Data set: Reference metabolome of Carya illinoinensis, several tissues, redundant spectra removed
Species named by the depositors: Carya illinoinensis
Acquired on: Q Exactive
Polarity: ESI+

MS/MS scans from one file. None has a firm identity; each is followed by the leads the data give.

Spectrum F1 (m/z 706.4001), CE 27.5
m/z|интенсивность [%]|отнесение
55.055|10|C4H7+
57.034|12|C3H5O+
67.055|17|C5H7+
79.055|17|C6H7+
81.034|75|C5H5O+
81.071|19|C6H9+
83.050|11|C5H7O+
83.086|17|C6H11+
85.029|12|C4H5O2+
91.055|23|C7H7+
93.070|12|C7H9+
95.050|25|C6H7O+
95.086|9|C7H11+
105.070|16|C8H9+
119.086|15|C9H11+
129.070|9|C10H9+
131.086|12|C10H11+
147.117|11|C11H15+
157.101|12|C12H13+
175.112|12|C12H15O+
193.122|28|C12H17O2+
211.133|18|C12H19O3+
267.159|100|C15H23O4+
285.170|21|C15H25O5+
385.238|12|C24H33O4+
433.259|14|
459.274|73|
477.285|46|
C34H60NO14+; most likely C34H56O14 as [M+NH4]+. No structure assigned. Estimated probability 0.78.

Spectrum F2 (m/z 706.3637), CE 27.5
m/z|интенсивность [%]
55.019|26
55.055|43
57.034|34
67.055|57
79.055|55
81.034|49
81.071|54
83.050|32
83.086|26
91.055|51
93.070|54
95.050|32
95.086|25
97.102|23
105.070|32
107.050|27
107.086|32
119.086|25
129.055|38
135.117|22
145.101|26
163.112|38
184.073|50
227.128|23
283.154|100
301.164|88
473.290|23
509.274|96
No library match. Ranked ion formulas (unconfirmed): C33H56NO15+ 0.47. Fragments with one fitting formula: 163.112 C11H15O+, 145.101 C11H13+, 135.117 C10H15+, 129.055 C6H9O3+, 119.086 C9H11+, 107.086 C8H11+, 107.050 C7H7O+, 105.070 C8H9+, 97.102 C7H13+, 95.086 C7H11+, 95.050 C6H7O+, 93.070 C7H9+, 91.055 C7H7+.

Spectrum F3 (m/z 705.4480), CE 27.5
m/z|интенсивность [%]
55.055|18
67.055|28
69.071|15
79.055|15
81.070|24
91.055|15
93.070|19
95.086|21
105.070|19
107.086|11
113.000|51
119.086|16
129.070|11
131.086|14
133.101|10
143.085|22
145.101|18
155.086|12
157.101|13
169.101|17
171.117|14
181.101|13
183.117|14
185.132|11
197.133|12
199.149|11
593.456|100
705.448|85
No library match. Ranked ion formulas (unconfirmed): C40H66O8P+ 0.42. Fragments with one fitting formula: 171.117 C13H15+, 157.101 C12H13+, 155.086 C12H11+, 145.101 C11H13+, 143.085 C11H11+, 133.101 C10H13+, 131.086 C10H11+, 129.070 C10H9+, 119.086 C9H11+, 105.070 C8H9+, 95.086 C7H11+, 93.070 C7H9+, 91.055 C7H7+.

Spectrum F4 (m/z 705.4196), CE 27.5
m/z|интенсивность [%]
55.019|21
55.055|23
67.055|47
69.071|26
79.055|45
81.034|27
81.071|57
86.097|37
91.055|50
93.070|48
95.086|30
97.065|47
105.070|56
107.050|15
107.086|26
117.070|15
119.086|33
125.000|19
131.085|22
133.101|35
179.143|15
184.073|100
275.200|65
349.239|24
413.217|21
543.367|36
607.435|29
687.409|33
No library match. No formula scored well. Losses from the precursor: H2O to 687.409, C6H10O5 to 543.367. Fragments with one fitting formula: 133.101 C10H13+, 131.085 C10H11+, 119.086 C9H11+, 117.070 C9H9+, 107.086 C8H11+, 107.050 C7H7O+, 105.070 C8H9+, 97.065 C6H9O+, 95.086 C7H11+, 93.070 C7H9+, 91.055 C7H7+.

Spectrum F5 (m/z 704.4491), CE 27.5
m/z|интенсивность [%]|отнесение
60.082|6|C3H10N+
71.074|4|
86.097|35|C5H12N+
98.985|3|
104.107|3|
125.000|22|C2H6O4P+
184.073|100|C5H15NO4P+
704.449|12|precursor
A weak lead: PC 28:3;O2, C36H66NO10P, [M+H]+. Estimated probability 0.66.

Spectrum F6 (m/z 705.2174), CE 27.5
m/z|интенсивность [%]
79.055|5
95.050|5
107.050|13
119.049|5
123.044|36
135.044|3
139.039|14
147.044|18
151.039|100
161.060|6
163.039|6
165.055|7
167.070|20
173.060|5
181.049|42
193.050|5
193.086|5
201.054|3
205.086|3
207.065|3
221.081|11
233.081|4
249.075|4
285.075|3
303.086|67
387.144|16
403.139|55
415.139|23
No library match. Ranked ion formulas (unconfirmed): C37H37O14+ 0.77. Top candidate: [M+H]+ of C37H36O14. If C37H37O14+: peaks explained: 415.139 C22H23O8+, 403.139 C21H23O8+, 387.144 C21H23O7+, 303.086 C16H15O6+, 249.075 C13H13O5+, 221.081 C12H13O4+, 193.086 C11H13O3+, 193.050 C10H9O4+, 181.049 C9H9O4+, 173.060 C11H9O2+, 167.070 C9H11O3+, 165.055 C9H9O3+, 163.039 C9H7O3+, 161.060 C10H9O2+, 151.039 C8H7O3+, 147.044 C9H7O2+, 139.039 C7H7O3+, 123.044 C7H7O2+, 119.049 C8H7O+, 107.050 C7H7O+, 95.050 C6H7O+, 79.055 C6H7+.

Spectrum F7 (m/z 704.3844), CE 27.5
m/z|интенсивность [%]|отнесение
55.055|40|C4H7+
57.034|23|C3H5O+
67.055|60|C5H7+
69.071|21|C5H9+
79.055|58|C6H7+
81.034|89|C5H5O+
81.071|63|C6H9+
83.050|25|C5H7O+
83.086|32|C6H11+
85.029|32|C4H5O2+
91.055|53|C7H7+
93.070|42|C7H9+
95.050|46|C6H7O+
95.086|22|C7H11+
105.070|36|C8H9+
107.050|21|C7H7O+
107.086|27|C8H11+
119.086|28|C9H11+
131.086|26|C10H11+
147.117|23|C11H15+
193.122|60|C12H17O2+
211.133|100|C12H19O3+
223.133|65|C13H19O3+
267.159|41|C15H23O4+
285.170|62|C15H25O5+
297.170|68|C16H25O5+
489.284|38|
507.295|87|C28H43O8+
C34H58NO14+; most likely C34H54O14 as [M+NH4]+. No structure assigned. Estimated probability 0.88.

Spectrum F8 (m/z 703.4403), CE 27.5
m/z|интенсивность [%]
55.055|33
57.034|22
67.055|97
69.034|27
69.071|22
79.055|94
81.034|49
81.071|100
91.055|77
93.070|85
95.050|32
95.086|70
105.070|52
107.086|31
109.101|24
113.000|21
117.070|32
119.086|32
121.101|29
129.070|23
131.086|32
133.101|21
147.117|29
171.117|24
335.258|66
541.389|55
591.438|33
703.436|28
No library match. No formula scored well. Losses from the precursor: C6H10O5 to 541.389. Fragments with one fitting formula: 171.117 C13H15+, 147.117 C11H15+, 133.101 C10H13+, 131.086 C10H11+, 129.070 C10H9+, 121.101 C9H13+, 119.086 C9H11+, 117.070 C9H9+, 109.101 C8H13+, 107.086 C8H11+, 105.070 C8H9+, 95.086 C7H11+, 95.050 C6H7O+, 93.070 C7H9+, 91.055 C7H7+.

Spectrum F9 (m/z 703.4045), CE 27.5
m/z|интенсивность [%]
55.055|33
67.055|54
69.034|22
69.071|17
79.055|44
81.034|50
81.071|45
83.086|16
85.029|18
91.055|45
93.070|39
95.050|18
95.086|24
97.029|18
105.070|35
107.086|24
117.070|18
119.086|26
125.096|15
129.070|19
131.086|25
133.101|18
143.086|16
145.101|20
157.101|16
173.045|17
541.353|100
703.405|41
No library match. No formula scored well. Losses from the precursor: C6H10O5 to 541.353. Fragments with one fitting formula: 173.045 C7H9O5+, 157.101 C12H13+, 145.101 C11H13+, 143.086 C11H11+, 133.101 C10H13+, 131.086 C10H11+, 129.070 C10H9+, 125.096 C8H13O+, 119.086 C9H11+, 117.070 C9H9+, 107.086 C8H11+, 105.070 C8H9+, 97.029 C5H5O2+, 95.086 C7H11+, 95.050 C6H7O+, 93.070 C7H9+, 91.055 C7H7+.

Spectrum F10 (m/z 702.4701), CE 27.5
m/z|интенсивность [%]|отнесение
60.082|6|C3H10N+
71.074|3|
86.097|31|C5H12N+
98.985|3|
104.107|3|
125.000|20|C2H6O4P+
184.073|100|C5H15NO4P+
702.471|6|precursor
Ion formula probably C37H69NO9P+.

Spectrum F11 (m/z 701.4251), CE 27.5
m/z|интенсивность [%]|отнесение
55.055|35|C4H7+
67.055|92|C5H7+
69.034|41|C4H5O+
69.071|31|C5H9+
79.055|85|C6H7+
81.034|73|C5H5O+
81.070|82|C6H9+
91.055|81|C7H7+
93.070|77|C7H9+
95.086|49|C7H11+
97.029|30|C5H5O2+
105.070|65|C8H9+
107.086|37|C8H11+
117.070|38|C9H9+
119.086|45|C9H11+
129.070|41|C10H9+
131.086|45|C10H11+
133.101|26|C10H13+
143.086|36|C11H11+
145.101|37|C11H13+
147.117|27|C11H15+
155.085|30|C12H11+
157.101|33|C12H13+
169.101|30|C13H13+
171.117|32|C13H15+
173.044|28|C7H9O5+
539.373|94|C34H51O5+
701.425|100|precursor
Ion formula probably C40H61O10+. Estimated probability 0.80.

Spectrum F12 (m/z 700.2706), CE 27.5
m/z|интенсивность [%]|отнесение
94.065|6|C6H8N+
96.081|13|C6H10N+
108.081|9|C7H10N+
110.097|20|C7H12N+
120.081|15|C8H10N+
136.076|8|C8H10NO+
138.091|34|C8H12NO+
166.086|62|C9H12NO2+
172.039|25|C10H6NO2+
190.050|12|C10H8NO3+
204.066|11|C11H10NO3+
237.101|8|
251.118|7|C16H15N2O+
265.097|15|C16H13N2O2+
273.123|5|C15H17N2O3+
278.066|6|C13H12NO6+
279.112|7|C17H15N2O2+
283.108|6|C16H15N2O3+
293.092|15|C17H13N2O3+
325.118|16|C18H17N2O4+
335.102|8|
341.113|15|C18H17N2O5+
353.113|12|C19H17N2O5+
373.138|9|
465.191|7|C27H29O7+
488.182|7|C27H26N3O6+
506.192|100|C27H28N3O7+
538.218|23|C28H32N3O8+
Ion formula probably C34H42N3O13+. Estimated probability 0.67.

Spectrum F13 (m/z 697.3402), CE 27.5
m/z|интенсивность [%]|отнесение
55.055|2|C4H7+
57.034|2|C3H5O+
61.029|4|C2H5O2+
67.055|4|C5H7+
69.034|3|C4H5O+
73.029|3|C3H5O2+
79.055|4|C6H7+
81.034|7|C5H5O+
81.071|4|C6H9+
83.086|2|C6H11+
85.029|6|C4H5O2+
91.040|2|C3H7O3+
91.055|3|C7H7+
93.070|2|C7H9+
95.050|3|C6H7O+
95.086|3|C7H11+
97.029|4|C5H5O2+
105.070|3|C8H9+
107.086|2|C8H11+
119.086|3|C9H11+
133.101|2|C10H13+
193.122|3|C12H17O2+
211.132|2|C12H19O3+
243.084|2|C9H16NaO6+
251.126|4|C12H20NaO4+
303.050|3|C15H11O7+
469.205|14|C21H34NaO10+
697.340|100|precursor
A weak lead: MGDG 24:4;O4, C33H54O14, [M+Na]+. Estimated probability 0.51.

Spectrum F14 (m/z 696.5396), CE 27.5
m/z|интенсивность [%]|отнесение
55.055|5|C4H7+
67.055|10|C5H7+
69.071|6|C5H9+
79.055|8|C6H7+
81.071|9|C6H9+
82.066|5|C5H8N+
83.086|4|
85.029|4|
91.055|7|C7H7+
93.070|8|C7H9+
94.066|15|C6H8N+
95.073|7|
95.086|7|C7H11+
96.081|5|C6H10N+
105.070|5|C8H9+
107.086|4|C8H11+
119.086|5|C9H11+
121.101|5|C9H13+
233.227|3|
245.226|4|C18H29+
250.253|6|C17H32N+
262.253|100|C18H32N+
272.258|5|C16H34NO2+
280.263|6|C18H34NO+
516.477|27|C34H62NO2+
518.493|8|C34H64NO2+
534.487|7|C34H64NO3+
696.540|3|precursor
A weak lead: HexCer 34:3;O2, C40H73NO8, [M+H]+. Estimated probability 0.56.

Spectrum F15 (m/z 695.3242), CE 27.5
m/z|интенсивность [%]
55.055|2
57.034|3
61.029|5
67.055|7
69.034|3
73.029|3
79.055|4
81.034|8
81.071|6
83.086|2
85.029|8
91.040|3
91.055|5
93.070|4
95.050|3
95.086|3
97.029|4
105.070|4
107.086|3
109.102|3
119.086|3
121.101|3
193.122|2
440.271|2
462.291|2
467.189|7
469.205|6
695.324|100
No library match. No formula scored well. Fragments with one fitting formula: 121.101 C9H13+, 119.086 C9H11+, 109.102 C8H13+, 107.086 C8H11+, 105.070 C8H9+, 97.029 C5H5O2+, 95.086 C7H11+, 95.050 C6H7O+, 93.070 C7H9+, 91.055 C7H7+.

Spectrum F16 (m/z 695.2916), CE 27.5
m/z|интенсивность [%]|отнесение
110.097|21|C7H12N+
120.081|17|C8H10N+
122.060|18|C7H8NO+
124.076|21|C7H10NO+
136.076|43|C8H10NO+
138.091|32|C8H12NO+
152.070|29|C8H10NO2+
164.070|67|C9H10NO2+
166.086|40|C9H12NO2+
172.039|67|C10H6NO2+
182.081|67|C9H12NO3+
190.050|22|C10H8NO3+
204.065|100|C11H10NO3+
279.112|22|C17H15N2O2+
297.123|21|C17H17N2O3+
303.134|17|C16H19N2O4+
309.123|19|C18H17N2O3+
323.102|44|
325.118|37|C18H17N2O4+
337.117|19|
357.145|17|C19H21N2O5+
369.145|23|C20H21N2O5+
373.140|18|C19H21N2O6+
480.216|16|
494.192|30|C26H28N3O7+
506.193|35|C27H28N3O7+
508.208|34|C27H30N3O7+
538.217|23|C25H34N2O11+•
C35H43N4O11+; most likely C35H42N4O11 as [M+H]+. No structure assigned. Estimated probability 0.83.

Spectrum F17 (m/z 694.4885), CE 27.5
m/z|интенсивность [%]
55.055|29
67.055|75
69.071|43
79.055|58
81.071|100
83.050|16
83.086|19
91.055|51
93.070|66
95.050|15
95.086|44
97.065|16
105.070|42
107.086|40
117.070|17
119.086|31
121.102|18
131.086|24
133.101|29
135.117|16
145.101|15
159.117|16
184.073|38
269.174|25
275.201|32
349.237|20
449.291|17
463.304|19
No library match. No formula scored well. Fragments with one fitting formula: 159.117 C12H15+, 145.101 C11H13+, 135.117 C10H15+, 133.101 C10H13+, 131.086 C10H11+, 121.102 C9H13+, 119.086 C9H11+, 117.070 C9H9+, 107.086 C8H11+, 105.070 C8H9+, 95.086 C7H11+, 95.050 C6H7O+, 93.070 C7H9+, 83.086 C6H11+.

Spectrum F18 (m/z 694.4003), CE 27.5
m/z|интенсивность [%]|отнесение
55.055|17|C4H7+
67.055|100|C5H7+
71.050|34|C4H7O+
79.055|35|C6H7+
81.034|53|C5H5O+
81.071|40|C6H9+
83.050|16|C5H7O+
83.086|24|C6H11+
85.029|27|C4H5O2+
91.055|46|C7H7+
93.070|33|C7H9+
95.050|27|C6H7O+
95.086|20|C7H11+
105.070|23|C8H9+
107.086|18|C8H11+
109.102|75|C8H13+
119.086|30|C9H11+
184.073|19|C9H12O4+•
193.122|31|C12H17O2+
211.133|33|C12H19O3+
267.159|16|C15H23O4+
285.169|19|C15H25O5+
287.185|19|C15H27O5+
421.259|24|
439.269|71|C24H39O7+
447.274|26|
465.285|41|
497.311|43|C27H45O8+
A weak lead: MGDG 24:3;O4, C33H56O14, [M+NH4]+. Estimated probability 0.56.

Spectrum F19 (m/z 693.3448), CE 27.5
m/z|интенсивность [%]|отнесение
55.055|3|C4H7+
57.034|2|C3H5O+
61.029|5|C2H5O2+
67.055|7|C5H7+
69.034|3|C4H5O+
73.029|3|C3H5O2+
79.055|8|C6H7+
81.034|6|C5H5O+
81.071|8|C6H9+
83.086|2|C6H11+
85.029|6|C4H5O2+
91.040|3|C3H7O3+
91.055|7|C7H7+
93.070|5|C7H9+
95.050|3|C6H7O+
95.086|3|C7H11+
97.029|4|C5H5O2+
105.070|4|C8H9+
107.086|4|C8H11+
109.101|2|C8H13+
119.086|3|C9H11+
133.101|3|C10H13+
147.117|3|C11H15+
465.209|5|C22H34NaO9+
469.204|9|C21H34NaO10+
478.288|2|
496.298|4|
693.345|100|precursor
C34H54NaO13+; most likely C34H54O13 as [M+Na]+. No structure assigned. Estimated probability 0.81.
